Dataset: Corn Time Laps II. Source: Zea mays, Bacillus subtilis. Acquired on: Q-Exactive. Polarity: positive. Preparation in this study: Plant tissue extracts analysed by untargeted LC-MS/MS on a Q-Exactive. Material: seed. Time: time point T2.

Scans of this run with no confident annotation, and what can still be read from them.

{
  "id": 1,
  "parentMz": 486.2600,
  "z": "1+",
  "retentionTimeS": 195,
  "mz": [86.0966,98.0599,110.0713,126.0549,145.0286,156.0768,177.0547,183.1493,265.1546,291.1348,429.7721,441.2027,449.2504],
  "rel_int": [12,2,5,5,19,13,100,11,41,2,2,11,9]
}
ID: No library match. No formula scored well. Neutral losses: C2H7N to 441.2027. Fragments with one fitting formula: 86.0966 C5H12N+.

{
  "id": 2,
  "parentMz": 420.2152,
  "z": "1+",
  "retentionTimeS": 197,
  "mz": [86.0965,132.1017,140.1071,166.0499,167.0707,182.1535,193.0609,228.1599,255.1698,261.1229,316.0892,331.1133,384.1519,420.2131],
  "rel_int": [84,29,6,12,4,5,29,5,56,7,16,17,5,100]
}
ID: Likely formula C21H35NO5 ([M+K]+, ion C21H35KNO5+). This ion alone may not settle the call.
Peaks:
86.0965: C5H12N+
132.1017: C6H14NO2+
140.1071: C8H14NO+
166.0499: C8H8NO3+
167.0707: C9H11O3+
182.1535: C11H20NO+
228.1599: C12H22NO3+
420.2131: C21H35KNO5+ precursor

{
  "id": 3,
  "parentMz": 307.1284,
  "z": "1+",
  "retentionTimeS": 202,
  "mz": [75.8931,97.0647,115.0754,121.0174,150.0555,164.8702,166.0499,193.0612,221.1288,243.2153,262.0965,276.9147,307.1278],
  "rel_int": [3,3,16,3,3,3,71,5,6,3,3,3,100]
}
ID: Ion formula probably C15H19N2O5+. This ion alone may not settle the call.
Peaks:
115.0754: C6H11O2+
150.0555: C8H8NO2+
166.0499: C8H8NO3+
193.0612: C9H9N2O3+
221.1288: C12H17N2O2+
307.1278: C15H19N2O5+ precursor

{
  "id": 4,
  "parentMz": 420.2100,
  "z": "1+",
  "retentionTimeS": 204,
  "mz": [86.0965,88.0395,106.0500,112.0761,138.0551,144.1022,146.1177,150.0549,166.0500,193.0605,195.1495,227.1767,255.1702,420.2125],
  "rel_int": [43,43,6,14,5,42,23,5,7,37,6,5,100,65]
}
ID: Likely formula C21H29N3O6 ([M+H]+, ion C21H30N3O6+).
Peaks:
86.0965: C5H12N+
88.0395: C3H6NO2+
106.0500: C3H8NO3+
112.0761: C6H10NO+
138.0551: C7H8NO2+
144.1022: C7H14NO2+
146.1177: C7H16NO2+
150.0549: C8H8NO2+
166.0500: C8H8NO3+
193.0605: C9H9N2O3+
195.1495: C11H19N2O+
227.1767: C12H23N2O2+
255.1702: C13H23N2O3+
420.2125: C21H30N3O6+ precursor

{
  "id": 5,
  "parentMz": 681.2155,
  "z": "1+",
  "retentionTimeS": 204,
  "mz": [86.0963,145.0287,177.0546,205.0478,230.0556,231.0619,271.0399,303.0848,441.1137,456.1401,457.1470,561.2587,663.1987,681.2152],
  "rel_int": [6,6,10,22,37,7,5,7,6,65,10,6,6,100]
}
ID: Likely formula C33H38O14 ([M+Na]+, ion C33H38NaO14+). A better scan would help confirm this.
Peaks:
145.0287: C9H5O2+
177.0546: C10H9O3+
205.0478: C9H10NaO4+
230.0556: C11H11NaO4+•
441.1137: C21H22NaO9+
681.2152: C33H38NaO14+ precursor

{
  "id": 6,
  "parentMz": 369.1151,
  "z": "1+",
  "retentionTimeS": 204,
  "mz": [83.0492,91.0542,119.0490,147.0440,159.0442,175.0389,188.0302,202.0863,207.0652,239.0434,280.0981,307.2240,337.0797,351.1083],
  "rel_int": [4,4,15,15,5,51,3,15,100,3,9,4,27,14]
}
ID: Ion formula probably C17H21O9+. A better scan would help confirm this.
Structure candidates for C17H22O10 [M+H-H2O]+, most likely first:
COc1cc(C=CC(=O)OCC2OC(O)C(O)C(O)C2O)cc(OC)c1O (0.08)
Sinapoylhexoside, COc1cc(C=CC(=O)OC2OC(CO)C(O)C(O)C2O)cc(OC)c1O (0.08)
COc1cc(C=CC(=O)OCC(O)C(O)C(O)C(O)C=O)cc(OC)c1O (0.03)
something else (0.81)
Peaks:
83.0492: C5H7O+
119.0490: C8H7O+
147.0440: C9H7O2+
159.0442: C10H7O2+
175.0389: C10H7O3+
207.0652: C11H11O4+
351.1083: C17H19O8+

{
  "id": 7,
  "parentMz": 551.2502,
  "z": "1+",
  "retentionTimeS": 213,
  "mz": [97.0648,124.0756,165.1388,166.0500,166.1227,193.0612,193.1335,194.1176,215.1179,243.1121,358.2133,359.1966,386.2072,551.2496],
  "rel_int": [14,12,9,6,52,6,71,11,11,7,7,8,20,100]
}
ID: Ion formula probably C29H35N4O7+.
Peaks:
97.0648: C6H9O+
124.0756: C7H10NO+
165.1388: C10H17N2+
166.0500: C8H8NO3+
166.1227: C10H16NO+
193.0612: C9H9N2O3+
193.1335: C11H17N2O+
194.1176: C11H16NO2+
215.1179: C13H15N2O+
243.1121: C14H15N2O2+
358.2133: C20H28N3O3+
359.1966: C20H27N2O4+
386.2072: C21H28N3O4+
551.2496: C29H35N4O7+ precursor

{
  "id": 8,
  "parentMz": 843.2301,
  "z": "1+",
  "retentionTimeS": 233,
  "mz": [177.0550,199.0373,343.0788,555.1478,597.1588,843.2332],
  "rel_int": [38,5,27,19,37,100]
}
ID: Tentatively COc1cc(C=CC(=O)OCC2OC(COC(C)=O)(OC3OC(COC(C)=O)C(O)C(O)C3OC(C)=O)C(OC(=O)C=Cc3ccc(O)c(OC)c3)C2O)ccc1O or a related isomer (C38H44O20, [M+Na]+).
Structure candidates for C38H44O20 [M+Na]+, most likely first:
Smiglaside C (Not validated), COc1cc(C=CC(=O)OCC2OC(CO)(OC3OC(COC(C)=O)C(OC(C)=O)C(O)C3OC(C)=O)C(OC(=O)C=Cc3ccc(O)c(OC)c3)C2O)ccc1O (0.30)
COc1cc(C=CC(=O)OCC2OC(COC(C)=O)(OC3OC(COC(C)=O)C(O)C(O)C3OC(C)=O)C(OC(=O)C=Cc3ccc(O)c(OC)c3)C2O)ccc1O (0.20)
something else (0.50)
Peaks:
177.0550: C10H9O3+
199.0373: C10H8NaO3+
343.0788: C16H16NaO7+
843.2332: C38H44NaO20+ precursor

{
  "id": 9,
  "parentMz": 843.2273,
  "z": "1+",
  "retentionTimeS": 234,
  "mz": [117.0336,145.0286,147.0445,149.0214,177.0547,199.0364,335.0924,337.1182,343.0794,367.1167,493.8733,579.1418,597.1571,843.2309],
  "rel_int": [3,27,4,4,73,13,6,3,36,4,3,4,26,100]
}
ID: Tentatively COc1cc(C=CC(=O)OCC2OC(COC(C)=O)(OC3OC(COC(C)=O)C(O)C(O)C3OC(C)=O)C(OC(=O)C=Cc3ccc(O)c(OC)c3)C2O)ccc1O or a related isomer (C38H44O20, [M+Na]+). A better scan would help confirm this.
Structure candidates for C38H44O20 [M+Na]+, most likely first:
Smiglaside C (Not validated), COc1cc(C=CC(=O)OCC2OC(CO)(OC3OC(COC(C)=O)C(OC(C)=O)C(O)C3OC(C)=O)C(OC(=O)C=Cc3ccc(O)c(OC)c3)C2O)ccc1O (0.30)
COc1cc(C=CC(=O)OCC2OC(COC(C)=O)(OC3OC(COC(C)=O)C(O)C(O)C3OC(C)=O)C(OC(=O)C=Cc3ccc(O)c(OC)c3)C2O)ccc1O (0.16)
something else (0.54)
Peaks:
117.0336: C8H5O+
145.0286: C9H5O2+
147.0445: C9H7O2+
149.0214: C6H6NaO3+
177.0547: C10H9O3+
199.0364: C10H8NaO3+
335.0924: C20H15O5+
843.2309: C38H44NaO20+ precursor

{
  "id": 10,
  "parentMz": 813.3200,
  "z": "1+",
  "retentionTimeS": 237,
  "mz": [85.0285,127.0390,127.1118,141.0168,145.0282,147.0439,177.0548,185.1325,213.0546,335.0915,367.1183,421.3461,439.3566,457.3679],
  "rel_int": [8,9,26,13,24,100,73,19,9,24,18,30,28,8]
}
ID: Ion formula probably C44H49N2O13+. This ion alone may not settle the call.
Peaks:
85.0285: C4H5O2+
127.0390: C6H7O3+
127.1118: C8H15O+
145.0282: C9H5O2+
147.0439: C9H7O2+
177.0548: C10H9O3+
185.1325: C14H17+
213.0546: C13H9O3+

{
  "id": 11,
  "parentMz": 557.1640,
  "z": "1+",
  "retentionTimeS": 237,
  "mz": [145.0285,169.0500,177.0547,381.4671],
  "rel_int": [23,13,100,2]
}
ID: Likely formula C28H30O13 ([M+H-H2O]+, ion C28H29O12+). A better scan would help confirm this.
Peaks:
145.0285: C9H5O2+
169.0500: C8H9O4+
177.0547: C10H9O3+

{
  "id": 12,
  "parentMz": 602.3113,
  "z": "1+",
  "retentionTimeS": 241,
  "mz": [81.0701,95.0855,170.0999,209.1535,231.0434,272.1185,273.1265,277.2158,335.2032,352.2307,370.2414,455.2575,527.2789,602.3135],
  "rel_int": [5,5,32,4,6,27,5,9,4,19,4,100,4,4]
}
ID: Ion formula probably C28H48N3O9S+. Likely class: Carboxylic acids and derivatives. A better scan would help confirm this.
Peaks:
81.0701: C6H9+
95.0855: C7H11+
170.0999: C9H16NS+
272.1185: C18H14N3+
277.2158: C18H29O2+
455.2575: C23H39N2O5S+
527.2789: C26H43N2O7S+
602.3135: C28H48N3O9S+ precursor

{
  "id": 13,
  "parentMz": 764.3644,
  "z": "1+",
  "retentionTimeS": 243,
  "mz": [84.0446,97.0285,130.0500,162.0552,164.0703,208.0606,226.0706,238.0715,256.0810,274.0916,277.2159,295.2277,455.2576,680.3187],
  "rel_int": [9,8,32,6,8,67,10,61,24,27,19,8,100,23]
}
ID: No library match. No formula scored well. Fragments with one fitting formula: 130.0500 C5H8NO3+, 84.0446 C4H6NO+.

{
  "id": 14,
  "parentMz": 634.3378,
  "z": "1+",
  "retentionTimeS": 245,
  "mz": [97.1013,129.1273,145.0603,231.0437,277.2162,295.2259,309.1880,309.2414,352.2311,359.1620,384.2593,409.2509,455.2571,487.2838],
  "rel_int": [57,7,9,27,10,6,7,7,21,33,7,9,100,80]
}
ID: Likely formula C29H51N3O10S ([M+H]+, ion C29H52N3O10S+).
Peaks:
97.1013: C7H13+
129.1273: C8H17O+
145.0603: C5H9N2O3+
277.2162: C18H29O2+
295.2259: C18H31O3+
309.1880: C18H29O2S+
309.2414: C19H33O3+
359.1620: C16H27N2O5S+
409.2509: C22H37N2O3S+
487.2838: C24H43N2O6S+

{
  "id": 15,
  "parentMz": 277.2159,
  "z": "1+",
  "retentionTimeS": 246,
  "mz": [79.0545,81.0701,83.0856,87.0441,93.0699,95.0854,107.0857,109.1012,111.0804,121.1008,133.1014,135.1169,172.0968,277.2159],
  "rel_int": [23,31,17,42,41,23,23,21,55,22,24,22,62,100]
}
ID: Composition C18H29O2+; not identified further.
Peaks:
79.0545: C6H7+
81.0701: C6H9+
83.0856: C6H11+
87.0441: C4H7O2+
93.0699: C7H9+
95.0854: C7H11+
107.0857: C8H11+
109.1012: C8H13+
111.0804: C7H11O+
121.1008: C9H13+
133.1014: C10H13+
135.1169: C10H15+
277.2159: C18H29O2+ precursor

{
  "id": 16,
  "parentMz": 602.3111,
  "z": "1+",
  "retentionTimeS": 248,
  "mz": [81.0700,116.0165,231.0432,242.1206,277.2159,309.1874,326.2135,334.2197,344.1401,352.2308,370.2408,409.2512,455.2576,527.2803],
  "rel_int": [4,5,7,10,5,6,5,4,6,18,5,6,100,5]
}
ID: Ion formula probably C28H48N3O9S+. Likely class: Carboxylic acids and derivatives. A better scan would help confirm this.
Peaks:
81.0700: C6H9+
116.0165: C4H6NOS+
242.1206: C12H20NO2S+
277.2159: C18H29O2+
309.1874: C18H29O2S+
334.2197: C20H32NOS+
370.2408: C20H36NO3S+
455.2576: C23H39N2O5S+
527.2803: C26H43N2O7S+

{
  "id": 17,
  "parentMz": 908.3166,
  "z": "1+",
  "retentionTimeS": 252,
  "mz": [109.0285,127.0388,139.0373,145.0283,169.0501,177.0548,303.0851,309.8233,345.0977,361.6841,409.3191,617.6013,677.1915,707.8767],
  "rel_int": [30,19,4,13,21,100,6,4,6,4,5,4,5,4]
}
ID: Likely formula C42H50O21 ([M+NH4]+, ion C42H54NO21+). Likely class: Carboxylic acids and derivatives.
Peaks:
109.0285: C6H5O2+
127.0388: C6H7O3+
145.0283: C9H5O2+
169.0501: C8H9O4+
177.0548: C10H9O3+
303.0851: C16H15O6+
345.0977: C18H17O7+
677.1915: C28H37O19+

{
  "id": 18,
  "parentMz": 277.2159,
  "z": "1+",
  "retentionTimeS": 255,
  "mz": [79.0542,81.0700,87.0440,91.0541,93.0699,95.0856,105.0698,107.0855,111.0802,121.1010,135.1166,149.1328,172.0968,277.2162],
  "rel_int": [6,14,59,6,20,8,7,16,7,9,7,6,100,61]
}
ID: Composition C18H29O2+; not identified further. A better scan would help confirm this.
Peaks:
79.0542: C6H7+
81.0700: C6H9+
87.0440: C4H7O2+
91.0541: C7H7+
93.0699: C7H9+
95.0856: C7H11+
105.0698: C8H9+
107.0855: C8H11+
111.0802: C7H11O+
121.1010: C9H13+
135.1166: C10H15+
149.1328: C11H17+
277.2162: C18H29O2+ precursor

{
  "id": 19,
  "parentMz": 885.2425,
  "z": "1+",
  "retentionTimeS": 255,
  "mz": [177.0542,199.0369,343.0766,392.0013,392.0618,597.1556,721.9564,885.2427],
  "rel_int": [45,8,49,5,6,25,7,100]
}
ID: Tentatively COc1cc(C=CC(=O)OCC2OC(COC(C)=O)(OC3OC(COC(C)=O)C(O)C(OC(C)=O)C3OC(C)=O)C(OC(=O)C=Cc3ccc(O)c(OC)c3)C2O)ccc1O or a related isomer (C40H46O21, [M+Na]+).
Structure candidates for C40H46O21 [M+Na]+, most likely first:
COc1cc(C=CC(=O)OCC2OC(COC(C)=O)(OC3OC(COC(C)=O)C(OC(C)=O)C(O)C3OC(C)=O)C(OC(=O)C=Cc3ccc(O)c(OC)c3)C2O)ccc1O (0.30)
COc1cc(C=CC(=O)OCC2OC(COC(C)=O)(OC3OC(COC(C)=O)C(O)C(OC(C)=O)C3OC(C)=O)C(OC(=O)C=Cc3ccc(O)c(OC)c3)C2O)ccc1O (0.19)
COc1cc(C=CC(=O)OCC2OC(COC(C)=O)(OC3OC(COC(C)=O)C(OC(C)=O)C(OC(C)=O)C3O)C(OC(=O)C=Cc3ccc(O)c(OC)c3)C2O)ccc1O (0.12)
COc1cc(C=CC(=O)OCC2OC(CO)(OC3OC(COC(C)=O)C(OC(C)=O)C(OC(C)=O)C3OC(C)=O)C(OC(=O)C=Cc3ccc(O)c(OC)c3)C2O)ccc1O (0.06)
something else (0.33)
Peaks:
177.0542: C10H9O3+
199.0369: C10H8NaO3+
597.1556: C28H30NaO13+
885.2427: C40H46NaO21+ precursor

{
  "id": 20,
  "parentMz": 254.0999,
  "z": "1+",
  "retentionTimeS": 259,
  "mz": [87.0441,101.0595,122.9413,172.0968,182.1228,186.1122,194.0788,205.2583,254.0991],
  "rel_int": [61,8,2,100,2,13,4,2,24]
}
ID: Tentatively 2-[acetyl(2-acetyloxyethyl)amino]ethyl acetate, CC(=O)OCCN(CCOC(C)=O)C(C)=O (C10H17NO5, [M+Na]+).
Structure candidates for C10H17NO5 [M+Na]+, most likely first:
2-[acetyl(2-acetyloxyethyl)amino]ethyl acetate, CC(=O)OCCN(CCOC(C)=O)C(C)=O (0.65)
something else (0.35)
Peaks:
87.0441: C4H7O2+
101.0595: C5H9O2+
172.0968: C8H14NO3+
186.1122: C9H16NO3+
194.0788: C8H13NNaO3+
254.0991: C10H17NNaO5+ precursor

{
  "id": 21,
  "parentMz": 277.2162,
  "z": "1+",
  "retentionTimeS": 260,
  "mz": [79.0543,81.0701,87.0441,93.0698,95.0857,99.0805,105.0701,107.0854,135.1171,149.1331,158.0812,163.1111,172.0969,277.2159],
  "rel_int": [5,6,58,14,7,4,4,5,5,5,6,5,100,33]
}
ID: Composition C18H29O2+; not identified further. A better scan would help confirm this.

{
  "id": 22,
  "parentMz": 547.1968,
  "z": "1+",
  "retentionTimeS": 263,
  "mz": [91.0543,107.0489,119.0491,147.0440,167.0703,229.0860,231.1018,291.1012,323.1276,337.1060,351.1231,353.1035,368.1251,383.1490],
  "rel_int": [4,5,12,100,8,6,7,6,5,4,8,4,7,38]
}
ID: Likely formula C31H30O9 ([M+H]+, ion C31H31O9+).
Peaks:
91.0543: C7H7+
107.0489: C7H7O+
119.0491: C8H7O+
147.0440: C9H7O2+
167.0703: C9H11O3+
229.0860: C14H13O3+
231.1018: C14H15O3+
291.1012: C19H15O3+
323.1276: C20H19O4+
337.1060: C20H17O5+
351.1231: C21H19O5+
383.1490: C22H23O6+

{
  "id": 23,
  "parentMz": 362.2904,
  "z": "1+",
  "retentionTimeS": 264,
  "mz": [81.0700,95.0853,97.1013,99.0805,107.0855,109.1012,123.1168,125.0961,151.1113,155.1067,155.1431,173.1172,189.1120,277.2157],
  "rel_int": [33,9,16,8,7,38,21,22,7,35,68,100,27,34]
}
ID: Probably FA 19:1;O3, C19H36O5, as [M+NH4]+.
Peaks:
81.0700: C6H9+
95.0853: C7H11+
97.1013: C7H13+
99.0805: C6H11O+
107.0855: C8H11+
109.1012: C8H13+
123.1168: C9H15+
125.0961: C8H13O+
151.1113: C10H15O+
155.1067: C9H15O2+
155.1431: C10H19O+
173.1172: C9H17O3+
189.1120: C9H17O4+
277.2157: C18H29O2+

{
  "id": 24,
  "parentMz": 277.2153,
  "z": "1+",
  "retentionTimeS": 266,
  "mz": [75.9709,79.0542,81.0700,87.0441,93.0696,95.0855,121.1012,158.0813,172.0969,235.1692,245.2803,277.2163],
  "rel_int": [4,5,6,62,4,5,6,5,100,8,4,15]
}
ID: Ion formula probably C18H29O2+. A better scan would help confirm this. Some main peaks are unassigned, so the spectrum may be mixed.

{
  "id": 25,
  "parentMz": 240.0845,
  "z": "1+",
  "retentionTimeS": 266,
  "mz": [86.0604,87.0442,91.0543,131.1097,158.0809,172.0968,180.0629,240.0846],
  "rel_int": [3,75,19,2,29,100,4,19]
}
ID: Likely formula C9H15NO5 ([M+Na]+, ion C9H15NNaO5+). This ion alone may not settle the call.
Peaks:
87.0442: C4H7O2+
91.0543: C7H7+
158.0809: C7H12NO3+
172.0968: C8H14NO3+
180.0629: C7H11NNaO3+
240.0846: C9H15NNaO5+ precursor

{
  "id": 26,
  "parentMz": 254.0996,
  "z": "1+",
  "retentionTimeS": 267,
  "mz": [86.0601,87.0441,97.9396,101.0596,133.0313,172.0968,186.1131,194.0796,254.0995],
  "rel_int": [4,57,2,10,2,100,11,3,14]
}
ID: Tentatively 2-[acetyl(2-acetyloxyethyl)amino]ethyl acetate, CC(=O)OCCN(CCOC(C)=O)C(C)=O (C10H17NO5, [M+Na]+). Likely class: Carboxylic acids and derivatives.
Structure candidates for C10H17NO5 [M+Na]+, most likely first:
2-[acetyl(2-acetyloxyethyl)amino]ethyl acetate, CC(=O)OCCN(CCOC(C)=O)C(C)=O (0.65)
something else (0.35)
Peaks:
86.0601: C4H8NO+
87.0441: C4H7O2+
101.0596: C5H9O2+
172.0968: C8H14NO3+
186.1131: C9H16NO3+
254.0995: C10H17NNaO5+ precursor

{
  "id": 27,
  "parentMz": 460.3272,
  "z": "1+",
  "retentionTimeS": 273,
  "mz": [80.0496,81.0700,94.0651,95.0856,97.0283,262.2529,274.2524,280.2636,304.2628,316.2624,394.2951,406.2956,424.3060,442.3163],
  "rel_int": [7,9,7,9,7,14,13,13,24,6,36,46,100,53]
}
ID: Likely formula C24H45NO7 ([M+H]+, ion C24H46NO7+).
Peaks:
80.0496: C5H6N+
81.0700: C6H9+
94.0651: C6H8N+
95.0856: C7H11+
97.0283: C5H5O2+
262.2529: C18H32N+
280.2636: C18H34NO+
316.2624: C21H34NO+
394.2951: C23H40NO4+
406.2956: C24H40NO4+
424.3060: C24H42NO5+
442.3163: C24H44NO6+

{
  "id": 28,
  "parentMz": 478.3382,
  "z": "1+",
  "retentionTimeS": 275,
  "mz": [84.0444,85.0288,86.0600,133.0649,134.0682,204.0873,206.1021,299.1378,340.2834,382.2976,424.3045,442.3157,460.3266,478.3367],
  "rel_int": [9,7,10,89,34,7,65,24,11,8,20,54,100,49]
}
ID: Ion formula probably C24H48NO8+. A better scan would help confirm this.
Peaks:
84.0444: C4H6NO+
85.0288: C4H5O2+
86.0600: C4H8NO+
133.0649: C9H9O+
204.0873: C8H14NO5+
206.1021: C8H16NO5+
340.2834: C20H38NO3+
382.2976: C22H40NO4+
424.3045: C24H42NO5+
442.3157: C24H44NO6+
460.3266: C24H46NO7+
478.3367: C24H48NO8+ precursor

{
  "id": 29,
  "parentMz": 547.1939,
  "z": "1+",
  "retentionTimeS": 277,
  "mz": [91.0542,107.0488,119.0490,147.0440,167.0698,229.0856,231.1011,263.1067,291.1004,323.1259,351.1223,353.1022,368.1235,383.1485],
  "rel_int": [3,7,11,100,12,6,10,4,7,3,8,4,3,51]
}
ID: Likely formula C31H30O9 ([M+H]+, ion C31H31O9+).
Peaks:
107.0488: C7H7O+
119.0490: C8H7O+
147.0440: C9H7O2+
167.0698: C9H11O3+
229.0856: C14H13O3+
231.1011: C14H15O3+
291.1004: C19H15O3+
351.1223: C21H19O5+
383.1485: C22H23O6+
